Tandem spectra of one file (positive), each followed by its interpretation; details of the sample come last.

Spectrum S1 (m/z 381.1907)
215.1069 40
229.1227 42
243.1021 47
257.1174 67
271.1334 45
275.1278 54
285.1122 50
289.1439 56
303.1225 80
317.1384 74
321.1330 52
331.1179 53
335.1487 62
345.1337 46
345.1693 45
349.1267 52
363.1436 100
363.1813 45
Mass differences fit H2O to 363.1813, 2 H2O to 345.1693, C2H6O to 335.1487. C20H29O7+; most likely C20H28O7 as [M+H]+. No structure assigned. RT 14.1 min.

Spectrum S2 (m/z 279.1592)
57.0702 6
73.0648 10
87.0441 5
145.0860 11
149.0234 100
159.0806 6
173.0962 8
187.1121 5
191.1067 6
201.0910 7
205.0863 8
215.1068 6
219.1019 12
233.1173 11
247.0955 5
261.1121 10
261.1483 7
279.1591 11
Mass differences fit C2H6O to 233.1173. Main product ions: 233.1173 C14H17O3+, 219.1019 C13H15O3+, 149.0234 C8H5O3+. C16H23O4+; most likely C16H22O4 as [M+H]+. No structure assigned. Likely class: Benzene and substituted derivatives. RT 13.9 min.
Chance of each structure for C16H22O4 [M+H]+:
- 30% Dibutyl phthalate, CCCCOC(=O)c1ccccc1C(=O)OCCCC
- 17% Diisobutyl phthalate, CC(C)COC(=O)c1ccccc1C(=O)OCC(C)C
- 4% di-sec-butyl phthalate, CCC(C)OC(=O)c1ccccc1C(=O)OC(C)CC
- 49% none of these

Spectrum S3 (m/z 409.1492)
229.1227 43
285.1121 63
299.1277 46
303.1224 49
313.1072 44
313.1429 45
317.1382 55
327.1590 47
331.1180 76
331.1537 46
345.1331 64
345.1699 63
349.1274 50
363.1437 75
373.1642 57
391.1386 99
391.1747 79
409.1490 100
Mass differences fit H2O to 391.1386, CH2O2 to 363.1437, C2H4O2 to 349.1274, CH2O2 + H2O to 345.1331. Main product ions: 391.1386 C20H23O8+, 363.1437 C19H23O7+, 345.1331 C19H21O6+, 331.1180 C18H19O6+. C20H25O9+; most likely C20H24O9 as [M+H]+. No structure assigned. RT 14.1 min.

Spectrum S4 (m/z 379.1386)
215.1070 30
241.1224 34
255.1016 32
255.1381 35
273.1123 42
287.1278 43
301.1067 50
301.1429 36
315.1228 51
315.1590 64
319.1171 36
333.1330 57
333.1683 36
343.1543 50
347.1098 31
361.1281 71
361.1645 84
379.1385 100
Mass differences fit H2O to 361.1281, CH2O2 to 333.1330, C2H4O2 to 319.1171, CH2O2 + H2O to 315.1228. Fragment formulas: 361.1281 C19H21O7+, 333.1330 C18H21O6+. Ion formula C19H23O8+; adduct and structure open. RT 13.8 min.

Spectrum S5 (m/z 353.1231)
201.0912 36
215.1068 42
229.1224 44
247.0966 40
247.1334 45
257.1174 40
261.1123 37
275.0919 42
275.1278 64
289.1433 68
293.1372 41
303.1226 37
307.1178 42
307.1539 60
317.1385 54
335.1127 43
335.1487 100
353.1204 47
Mass differences fit H2O to 335.1127, CH2O2 to 307.1178. Ion formula C17H21O8+; adduct and structure open. RT 13.9 min.

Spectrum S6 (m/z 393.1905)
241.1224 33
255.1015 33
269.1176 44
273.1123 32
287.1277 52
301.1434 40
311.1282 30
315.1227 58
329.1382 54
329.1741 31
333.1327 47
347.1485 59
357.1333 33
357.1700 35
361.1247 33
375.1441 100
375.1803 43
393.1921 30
Mass differences fit H2O to 375.1803, 2 H2O to 357.1700, C2H6O to 347.1485, CH2O2 + H2O to 329.1741. Ion formula C21H29O7+; adduct and structure open. RT 14.1 min.

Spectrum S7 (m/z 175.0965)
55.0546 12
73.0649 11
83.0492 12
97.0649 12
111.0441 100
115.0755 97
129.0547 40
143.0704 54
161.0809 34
Mass differences fit CH4O to 143.0704, C2H6O to 129.0547, C2H4O2 to 115.0755. [M+H]+ of C8H14O4, probably Dimethyl adipate, COC(=O)CCCCC(=O)OC. Likely class: Fatty Acyls. RT 13.9 min.
Chance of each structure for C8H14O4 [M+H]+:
- 76% Dimethyl adipate, COC(=O)CCCCC(=O)OC
- 24% none of these

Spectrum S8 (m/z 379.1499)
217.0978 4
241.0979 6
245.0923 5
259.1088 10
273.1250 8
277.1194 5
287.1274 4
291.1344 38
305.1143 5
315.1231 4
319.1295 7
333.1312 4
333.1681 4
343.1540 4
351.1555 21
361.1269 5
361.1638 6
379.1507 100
Mass differences fit CO to 351.1555, C2H4O2 to 319.1295, C6H10O5 to 217.0978. Ion formula probably C18H23N2O7+. RT 13.9 min.

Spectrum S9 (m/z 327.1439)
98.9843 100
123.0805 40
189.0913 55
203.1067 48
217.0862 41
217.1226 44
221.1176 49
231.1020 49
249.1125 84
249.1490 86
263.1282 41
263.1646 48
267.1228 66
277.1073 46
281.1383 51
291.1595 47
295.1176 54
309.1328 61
Mass differences fit H2O to 309.1328, CH4O to 295.1176, CH2O2 to 281.1383, C2H4O2 to 267.1228. C16H23O7+; most likely C16H22O7 as [M+H]+. No structure assigned. RT 14.2 min.

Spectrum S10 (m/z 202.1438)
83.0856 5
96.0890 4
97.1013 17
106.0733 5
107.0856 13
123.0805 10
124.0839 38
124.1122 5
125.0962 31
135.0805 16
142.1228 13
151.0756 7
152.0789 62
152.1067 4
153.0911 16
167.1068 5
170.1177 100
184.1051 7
Mass differences fit CH4O to 170.1177, C2H4O2 to 142.1228. C10H20NO3+; most likely C10H19NO3 as [M+H]+. No structure assigned. RT 13.8 min.
Chance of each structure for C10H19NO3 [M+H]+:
- 27% methyl 9-amino-9-oxononanoate, COC(=O)CCCCCCCC(N)=O
- 73% none of these

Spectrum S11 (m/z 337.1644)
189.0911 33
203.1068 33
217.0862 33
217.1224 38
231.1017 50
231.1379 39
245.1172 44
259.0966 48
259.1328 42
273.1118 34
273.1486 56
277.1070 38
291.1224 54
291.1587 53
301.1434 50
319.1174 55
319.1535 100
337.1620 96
Mass differences fit H2O to 319.1535, CH2O2 to 291.1587, C2H6O to 291.1224, CH2O2 + H2O to 273.1486. No formula scored well. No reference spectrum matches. RT 13.9 min.

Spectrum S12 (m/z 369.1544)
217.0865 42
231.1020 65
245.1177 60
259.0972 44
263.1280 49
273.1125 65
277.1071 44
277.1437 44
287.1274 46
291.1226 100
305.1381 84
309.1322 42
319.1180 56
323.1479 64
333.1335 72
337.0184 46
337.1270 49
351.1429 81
Mass differences fit 2 H2O to 333.1335, CH2O2 + H2O to 305.1381. Assigned ions: 333.1335 C18H21O6+, 305.1381 C17H21O5+, 291.1226 C16H19O5+, 273.1125 C16H17O4+, 245.1177 C15H17O3+, 231.1020 C14H15O3+. C18H25O8+; most likely C18H24O8 as [M+H]+. No structure assigned. RT 13.9 min.

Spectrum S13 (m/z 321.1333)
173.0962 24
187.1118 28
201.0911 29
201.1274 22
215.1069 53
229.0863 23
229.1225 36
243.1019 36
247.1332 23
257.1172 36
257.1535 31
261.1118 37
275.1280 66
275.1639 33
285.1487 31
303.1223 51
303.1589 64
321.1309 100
Mass differences fit H2O to 303.1223, CH2O2 to 275.1280, C2H4O2 to 261.1118, CH2O2 + H2O to 257.1172. No formula scored well. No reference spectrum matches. RT 14.0 min.

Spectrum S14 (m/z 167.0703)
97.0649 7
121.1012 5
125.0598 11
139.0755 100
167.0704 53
Mass differences fit CO to 139.0755, C2H2O to 125.0598. Ion formula C9H11O3+; adduct and structure open. This scan alone may not settle the call. RT 14.3 min.

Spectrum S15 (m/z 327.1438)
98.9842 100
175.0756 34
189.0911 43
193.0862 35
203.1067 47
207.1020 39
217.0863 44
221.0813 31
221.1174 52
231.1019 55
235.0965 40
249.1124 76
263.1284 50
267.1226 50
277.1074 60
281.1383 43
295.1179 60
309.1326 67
Mass differences fit H2O to 309.1326, CH4O to 295.1179, C2H4O2 to 267.1226, CH2O2 + H2O to 263.1284. C16H23O7+; most likely C16H22O7 as [M+H]+. No structure assigned. RT 13.8 min.

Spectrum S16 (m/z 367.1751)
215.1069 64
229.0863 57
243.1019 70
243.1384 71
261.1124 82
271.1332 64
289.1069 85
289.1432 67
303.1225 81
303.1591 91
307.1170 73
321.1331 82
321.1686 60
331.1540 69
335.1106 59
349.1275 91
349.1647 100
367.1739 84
Mass differences fit H2O to 349.1647, 2 H2O to 331.1540, C2H6O to 321.1331, CH2O2 + H2O to 303.1591. Peaks explained: 349.1647 C19H25O6+, 321.1331 C17H21O6+, 303.1591 C18H23O4+, 303.1225 C17H19O5+, 289.1069 C16H17O5+, 261.1124 C15H17O4+. C19H27O7+; most likely C19H26O7 as [M+H]+. No structure assigned. RT 14.2 min.

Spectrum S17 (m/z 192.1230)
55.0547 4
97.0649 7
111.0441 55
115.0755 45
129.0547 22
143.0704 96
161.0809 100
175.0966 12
Mass differences fit NH3 to 175.0966, CH5N to 161.0809. Fragments: 161.0809 C7H13O4+, 143.0704 C7H11O3+. [M+NH4]+ of C8H14O4, probably Dimethyl adipate, COC(=O)CCCCC(=O)OC. RT 14.0 min.
Chance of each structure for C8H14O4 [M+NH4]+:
- 78% Dimethyl adipate, COC(=O)CCCCC(=O)OC
- 22% none of these

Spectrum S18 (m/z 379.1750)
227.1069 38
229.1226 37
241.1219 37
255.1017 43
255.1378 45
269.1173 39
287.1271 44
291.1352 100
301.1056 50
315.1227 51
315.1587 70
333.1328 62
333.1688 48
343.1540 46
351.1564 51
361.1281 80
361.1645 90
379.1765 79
Mass differences fit H2O to 361.1645, CH2O2 to 333.1688, C2H6O to 333.1328, CH2O2 + H2O to 315.1587. C20H27O7+; most likely C20H26O7 as [M+H]+. No structure assigned. RT 14.0 min.

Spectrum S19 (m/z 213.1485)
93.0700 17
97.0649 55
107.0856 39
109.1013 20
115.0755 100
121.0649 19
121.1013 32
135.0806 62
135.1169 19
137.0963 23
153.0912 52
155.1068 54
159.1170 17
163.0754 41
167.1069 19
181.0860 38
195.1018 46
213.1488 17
Mass differences fit C2H6O to 167.1069, 3 H2O to 159.1170. C12H21O3+; most likely C12H20O3 as [M+H]+. No structure assigned. RT 14.2 min.

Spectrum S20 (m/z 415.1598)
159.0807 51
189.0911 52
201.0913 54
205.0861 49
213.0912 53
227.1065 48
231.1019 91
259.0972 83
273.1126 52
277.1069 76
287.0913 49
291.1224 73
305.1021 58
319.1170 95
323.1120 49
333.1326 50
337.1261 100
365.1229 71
C19H27O10+; most likely C19H26O10 as [M+H]+. No structure assigned. RT 13.8 min.

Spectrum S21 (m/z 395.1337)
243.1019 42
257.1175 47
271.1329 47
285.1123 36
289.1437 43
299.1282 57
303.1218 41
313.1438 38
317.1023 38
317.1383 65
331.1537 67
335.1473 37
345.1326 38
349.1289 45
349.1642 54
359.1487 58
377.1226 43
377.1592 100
Mass differences fit H2O to 377.1226, CH2O2 to 349.1289. C19H23O9+; most likely C19H22O9 as [M+H]+. No structure assigned. RT 14.1 min.

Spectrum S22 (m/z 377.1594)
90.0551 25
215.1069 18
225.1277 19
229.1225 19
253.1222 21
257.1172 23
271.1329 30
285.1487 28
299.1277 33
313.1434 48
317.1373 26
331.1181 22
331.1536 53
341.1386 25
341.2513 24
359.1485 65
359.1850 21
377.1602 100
Mass differences fit H2O to 359.1485, 2 H2O to 341.1386, CH2O2 to 331.1536, CH2O2 + H2O to 313.1434. C20H25O7+; most likely C20H24O7 as [M+H]+. No structure assigned. RT 14.0 min.

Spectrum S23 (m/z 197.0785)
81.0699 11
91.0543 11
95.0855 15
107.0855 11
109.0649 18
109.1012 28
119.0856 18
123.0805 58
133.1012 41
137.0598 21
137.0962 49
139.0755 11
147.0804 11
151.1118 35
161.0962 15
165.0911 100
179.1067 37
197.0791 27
Ion formula C8H14NaO4+; adduct and structure open. Another ion of the same compound would help confirm this. Much of the strong signal is not assigned to this ion. RT 14.0 min.

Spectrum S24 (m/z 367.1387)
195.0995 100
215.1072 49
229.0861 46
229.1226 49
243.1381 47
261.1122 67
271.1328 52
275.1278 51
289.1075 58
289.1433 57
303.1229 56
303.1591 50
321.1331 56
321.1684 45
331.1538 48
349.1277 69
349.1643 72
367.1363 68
Mass differences fit H2O to 349.1277, CH2O2 to 321.1331, CH2O2 + H2O to 303.1229. No formula scored well. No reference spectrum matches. RT 14.2 min.

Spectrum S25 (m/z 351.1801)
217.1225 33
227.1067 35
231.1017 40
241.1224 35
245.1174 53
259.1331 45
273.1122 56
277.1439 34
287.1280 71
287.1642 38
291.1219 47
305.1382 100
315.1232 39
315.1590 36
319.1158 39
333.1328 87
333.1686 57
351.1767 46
Mass differences fit 2 H2O to 315.1590, C2H6O to 305.1382, CH2O2 + H2O to 287.1642. C19H27O6+; most likely C19H26O6 as [M+H]+. No structure assigned. RT 13.8 min.

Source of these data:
Source given for the study: environmental samples
Preparation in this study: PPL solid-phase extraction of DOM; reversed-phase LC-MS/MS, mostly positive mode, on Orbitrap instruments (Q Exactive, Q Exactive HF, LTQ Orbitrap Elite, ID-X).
Run details: material: marine dissolved organic matter, PPL extract; extract: PPL solid-phase extraction; method: laboratory 24
Title: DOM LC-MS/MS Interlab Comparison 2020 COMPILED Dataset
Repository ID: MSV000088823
